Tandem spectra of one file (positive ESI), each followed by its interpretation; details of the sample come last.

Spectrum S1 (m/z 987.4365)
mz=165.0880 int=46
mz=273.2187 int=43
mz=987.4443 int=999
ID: Tentative composition C45H72NaO22+. Another ion of the same compound would help confirm this. RT = 297 s

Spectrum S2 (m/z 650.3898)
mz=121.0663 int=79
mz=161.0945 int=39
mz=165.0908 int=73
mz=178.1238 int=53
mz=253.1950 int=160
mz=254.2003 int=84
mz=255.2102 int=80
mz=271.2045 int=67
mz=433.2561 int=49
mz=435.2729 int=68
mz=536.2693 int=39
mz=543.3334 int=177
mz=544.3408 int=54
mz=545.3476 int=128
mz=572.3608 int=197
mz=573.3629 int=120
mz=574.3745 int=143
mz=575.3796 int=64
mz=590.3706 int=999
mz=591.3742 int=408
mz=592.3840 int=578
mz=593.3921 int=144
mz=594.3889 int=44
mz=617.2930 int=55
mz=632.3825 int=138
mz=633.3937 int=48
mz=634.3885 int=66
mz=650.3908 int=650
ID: Precursor loses H2O to 632.3825, C2H4O2 to 590.3706. Small ions: 121.0663 C8H9O+. Ranked ion formulas (unconfirmed): C33H57NNaO10+ 0.12. RT = 249 s

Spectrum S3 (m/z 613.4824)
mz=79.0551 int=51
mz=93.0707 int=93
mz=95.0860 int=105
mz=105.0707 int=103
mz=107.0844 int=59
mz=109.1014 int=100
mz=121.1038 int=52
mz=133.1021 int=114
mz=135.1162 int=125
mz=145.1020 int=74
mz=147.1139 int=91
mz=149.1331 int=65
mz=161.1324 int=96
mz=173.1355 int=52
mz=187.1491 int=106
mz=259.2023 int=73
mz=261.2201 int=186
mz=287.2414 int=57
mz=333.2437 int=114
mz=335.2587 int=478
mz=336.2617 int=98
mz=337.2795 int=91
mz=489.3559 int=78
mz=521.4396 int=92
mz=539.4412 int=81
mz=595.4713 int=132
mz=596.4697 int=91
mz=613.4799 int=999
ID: Precursor loses H2O to 595.4713. Small ions: 149.1331 C11H17+, 145.1020 C11H13+, 133.1021 C10H13+, 109.1014 C8H13+, 105.0707 C8H9+, 95.0860 C7H11+, 93.0707 C7H9+, 79.0551 C6H7+. Ranked ion formulas (unconfirmed): C34H65N2O7+ 0.67. If right, neutral C34H64N2O7, [M+H]+. RT = 573 s

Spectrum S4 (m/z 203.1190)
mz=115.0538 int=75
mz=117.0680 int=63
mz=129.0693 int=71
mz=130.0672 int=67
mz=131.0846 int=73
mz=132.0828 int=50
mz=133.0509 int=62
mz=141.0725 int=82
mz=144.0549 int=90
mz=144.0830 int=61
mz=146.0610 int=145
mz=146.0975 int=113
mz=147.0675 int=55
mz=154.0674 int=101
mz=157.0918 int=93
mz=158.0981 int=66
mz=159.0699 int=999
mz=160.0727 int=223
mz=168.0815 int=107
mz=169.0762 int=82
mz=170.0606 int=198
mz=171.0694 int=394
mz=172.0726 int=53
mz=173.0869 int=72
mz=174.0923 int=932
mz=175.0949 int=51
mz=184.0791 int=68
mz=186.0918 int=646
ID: Precursor loses NH3 to 186.0918, H2O + NH3 to 168.0815. Assigned ions: 186.0918 C12H12NO+, 174.0923 C11H12NO+, 146.0975 C10H12N+, 146.0610 C9H8NO+. Likely formula C12H14N2O ([M+H]+, ion C12H15N2O+). Estimated probability 0.98. RT = 28 s.
Possible structures for C12H14N2O [M+H]+ (probability): 1-methyl-2,3,4,9-tetrahydro-1H-pyrido[3,4-b]indol-6-ol, CC1NCCc2c1[nH]c1ccc(O)cc21, p=0.24; Tetrahydroharmol, CC1NCCc2c1[nH]c1cc(O)ccc21, p=0.13; 1,2,3,4,5,6-hexahydroazepino[4,5-b]indol-10-ol, Oc1cccc2[nH]c3c(c12)CCNCC3, p=0.03; none of these, p=0.60

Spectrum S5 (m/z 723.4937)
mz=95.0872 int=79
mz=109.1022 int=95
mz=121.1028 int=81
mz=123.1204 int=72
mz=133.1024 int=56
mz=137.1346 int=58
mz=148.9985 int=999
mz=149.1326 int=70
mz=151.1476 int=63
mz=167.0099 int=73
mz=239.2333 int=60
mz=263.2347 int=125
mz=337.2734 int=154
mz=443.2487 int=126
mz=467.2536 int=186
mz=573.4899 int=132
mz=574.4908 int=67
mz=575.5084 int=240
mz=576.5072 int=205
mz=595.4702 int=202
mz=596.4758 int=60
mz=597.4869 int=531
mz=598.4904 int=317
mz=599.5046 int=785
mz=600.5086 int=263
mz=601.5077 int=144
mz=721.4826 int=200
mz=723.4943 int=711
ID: [M+Na]+ of C39H73O8P; a weak lead is CCCCCC=CCC=CCCCCCCCC(=O)OCC(COP(=O)(O)OCC)OC(=O)CCCCCCCCCCCCCCC or something close to it. Likely class: Glycerophospholipids. A better scan would help confirm this. Estimated probability 0.52. RT = 569 s.
Possible structures for C39H73O8P [M+Na]+ (probability): 1-palmitoyl-2-linoleoyl-glycero-3-phosphoethanol, CCCCCC=CCC=CCCCCCCCC(=O)OC(COC(=O)CCCCCCCCCCCCCCC)COP(=O)(O)OCC, p=0.30; CCCCCC=CCC=CCCCCCCCC(=O)OCC(COP(=O)(O)OCC)OC(=O)CCCCCCCCCCCCCCC, p=0.16; CCCCCC=CCC=CCCCCCCCC(=O)OC(COC(=O)C(C)CCCCCCCCCCCCC)COP(=O)(O)OCC, p=0.04; none of these, p=0.50

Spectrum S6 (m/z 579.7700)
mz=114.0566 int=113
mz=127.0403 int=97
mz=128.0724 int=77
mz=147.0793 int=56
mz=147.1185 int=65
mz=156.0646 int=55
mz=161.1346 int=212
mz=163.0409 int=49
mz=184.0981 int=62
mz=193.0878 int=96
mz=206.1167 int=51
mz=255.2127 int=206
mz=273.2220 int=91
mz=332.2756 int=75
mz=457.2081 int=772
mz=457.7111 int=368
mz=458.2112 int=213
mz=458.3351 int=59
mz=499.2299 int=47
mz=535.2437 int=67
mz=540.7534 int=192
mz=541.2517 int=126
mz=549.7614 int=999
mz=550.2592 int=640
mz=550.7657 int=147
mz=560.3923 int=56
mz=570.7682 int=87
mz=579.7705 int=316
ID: Precursor loses CH2O to 549.7614. Small ions: 147.1185 C11H15+, 127.0403 C6H7O3+, 114.0566 C5H8NO2+. RT = 276 s

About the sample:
Source given for the study: food metagenome
Instrument: maXis
Study design: Food and beverage samples (tea, coffee, tomato, meat, milk and yogurt) were profiled by untargeted LC-MS/MS as part of a FoodOmics class project. The design is mainly a survey of food types, with some time-course tomato samples.
Preparation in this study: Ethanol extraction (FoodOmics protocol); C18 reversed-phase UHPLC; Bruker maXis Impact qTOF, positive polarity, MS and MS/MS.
Material: tomato
Method: C18 reversed-phase UHPLC, maXis Impact, positive mode
Extract: ethanol
Title: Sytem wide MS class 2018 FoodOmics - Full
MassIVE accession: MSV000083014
